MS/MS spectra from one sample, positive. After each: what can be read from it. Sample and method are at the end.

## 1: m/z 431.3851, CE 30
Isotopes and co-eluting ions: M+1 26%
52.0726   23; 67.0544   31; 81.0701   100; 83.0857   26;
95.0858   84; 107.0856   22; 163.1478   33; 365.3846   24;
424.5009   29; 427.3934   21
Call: Tentative composition C24H51N2O4+. This scan alone may not settle the call. (p = 0.78). Retention time: 76 s.
Fragment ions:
- 67.0544 C5H7+
- 81.0701 C6H9+
- 83.0857 C6H11+
- 95.0858 C7H11+
- 107.0856 C8H11+
- 163.1478 C12H19+

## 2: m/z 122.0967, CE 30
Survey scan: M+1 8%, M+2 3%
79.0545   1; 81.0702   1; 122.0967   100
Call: Composition C8H12N+; not identified further. This scan alone may not settle the call. (p = 0.98). Retention time: 77 s.
Fragment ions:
- 79.0545 C6H7+ loss of C2H5N
- 81.0702 C6H9+ loss of C2H3N
- 122.0967 C8H12N+ precursor

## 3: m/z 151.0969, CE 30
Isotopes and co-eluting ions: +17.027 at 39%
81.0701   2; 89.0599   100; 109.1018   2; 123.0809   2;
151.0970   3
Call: Ion C6H15O4+, likely [M+H]+ of C6H14O4; structure open. (p = 0.82). Retention time: 78 s.
Fragment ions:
- 89.0599 C4H9O2+ loss of C2H6O2
- 151.0970 C6H15O4+ precursor
Chance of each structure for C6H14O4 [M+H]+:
- Triethylene glycol, OCCOCCOCCO 39%
- other 61%

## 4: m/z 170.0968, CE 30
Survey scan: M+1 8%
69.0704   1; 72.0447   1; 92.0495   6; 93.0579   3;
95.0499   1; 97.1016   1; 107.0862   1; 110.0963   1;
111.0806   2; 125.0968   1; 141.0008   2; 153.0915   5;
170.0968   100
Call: Composition C12H12N+; not identified further. Retention time: 78 s.

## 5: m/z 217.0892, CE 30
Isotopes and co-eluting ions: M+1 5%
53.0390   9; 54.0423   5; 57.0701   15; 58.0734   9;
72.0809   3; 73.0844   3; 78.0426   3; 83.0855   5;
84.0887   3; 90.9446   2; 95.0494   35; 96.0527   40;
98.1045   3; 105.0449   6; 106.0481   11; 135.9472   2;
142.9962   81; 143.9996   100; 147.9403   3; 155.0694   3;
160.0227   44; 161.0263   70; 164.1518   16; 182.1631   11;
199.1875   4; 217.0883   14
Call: Reads as magnesium adduct ion (MgC4H16N3O4Na+). (p = 0.55). Retention time: 78 s.

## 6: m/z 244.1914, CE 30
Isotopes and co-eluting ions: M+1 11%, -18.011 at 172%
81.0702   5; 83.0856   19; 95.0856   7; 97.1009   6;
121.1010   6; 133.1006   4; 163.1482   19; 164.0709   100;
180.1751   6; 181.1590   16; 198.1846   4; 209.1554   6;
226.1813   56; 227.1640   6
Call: Ion C13H26NO3+, likely [M+H]+ of C13H25NO3; structure open. (p = 0.83). Retention time: 79 s.
Fragment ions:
- 81.0702 C6H9+
- 83.0856 C6H11+
- 95.0856 C7H11+
- 97.1009 C7H13+
- 121.1010 C9H13+
- 163.1482 C12H19+ loss of CH7NO3
- 180.1751 C12H22N+ loss of CH2O2 + H2O
- 181.1590 C12H21O+ loss of CH5NO2
- 226.1813 C13H24NO2+ loss of H2O
- 227.1640 C13H23O3+ loss of NH3

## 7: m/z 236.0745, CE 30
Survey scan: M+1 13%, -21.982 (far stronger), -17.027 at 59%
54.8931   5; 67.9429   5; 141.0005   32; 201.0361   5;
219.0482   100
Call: Tentative composition C12H14NO2S+. (p = 0.64). Retention time: 79 s.
Fragment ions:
- 141.0005 C6H5O2S+ loss of C6H9N
- 219.0482 C12H11O2S+ loss of NH3

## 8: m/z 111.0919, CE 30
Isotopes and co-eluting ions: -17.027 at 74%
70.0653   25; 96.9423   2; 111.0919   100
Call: Composition C6H11N2+; not identified further. This scan alone may not settle the call. (p = 0.97). Retention time: 81 s.
Fragment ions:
- 70.0653 C4H8N+ loss of C2H3N
- 111.0919 C6H11N2+ precursor

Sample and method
Organism or sample type: Homo sapiens
Instrument: Thermo Q Exactive Plus Orbitrap
Material: jejunum lumen supernatant
Method: HILIC, positive mode
Time: time point 18
This injection: factor: Time point 18
Project: Metabolomics Analysis of Time-Series Gastrointestinal Lumen Samples
Repository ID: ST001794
